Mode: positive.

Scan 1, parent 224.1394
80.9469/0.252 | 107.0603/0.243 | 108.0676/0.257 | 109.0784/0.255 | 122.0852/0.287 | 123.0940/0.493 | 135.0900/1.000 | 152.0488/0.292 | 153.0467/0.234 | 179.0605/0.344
Ion formula probably C11H18N3O2+. Some main peaks are unassigned, so the spectrum may be mixed. Retention 1.1 min.

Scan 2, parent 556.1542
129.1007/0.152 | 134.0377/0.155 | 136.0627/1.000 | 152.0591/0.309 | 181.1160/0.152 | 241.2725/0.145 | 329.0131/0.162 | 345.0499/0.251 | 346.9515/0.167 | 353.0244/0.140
Ion formula probably C20H27N7O10P+. This scan alone may not settle the call. Retention 2.6 min.
Possible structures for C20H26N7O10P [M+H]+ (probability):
  Cc1cn(C2CC(OP(=O)(O)OCC3OC(n4cnc5c(N)ncnc54)CC3O)C(CO)O2)c(=O)[nH]c1=O, p=0.24
  Cc1cn(C2CC(O)C(COP(=O)(O)OCC3OC(n4cnc5c(N)ncnc54)CC3O)O2)c(=O)[nH]c1=O, p=0.04
  Cc1cn(C2CC(O)C(COP(=O)(O)OC3CC(n4cnc5c(N)ncnc54)OC3CO)O2)c(=O)[nH]c1=O, p=0.03
  something else, p=0.69

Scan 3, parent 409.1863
136.0627/0.251 | 144.0800/0.262 C10H10N+ | 146.0592/0.844 C9H8NO+ | 170.0639/0.154 | 188.0708/1.000 C11H10NO2+ | 189.0745/0.165 | 205.0997/0.176 C16H13+ | 206.1019/0.167 | 213.1148/0.143 | 260.0034/0.130
Ion C22H25N4O4+, likely [M+H]+ of C22H24N4O4; structure open. Retention 1.2 min.

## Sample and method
Species named by the depositors: Homo sapiens
Acquired on: maXis
Preparation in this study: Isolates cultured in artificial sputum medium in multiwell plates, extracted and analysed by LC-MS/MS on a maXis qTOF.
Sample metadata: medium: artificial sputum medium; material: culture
Study: CF Strains ASM Media
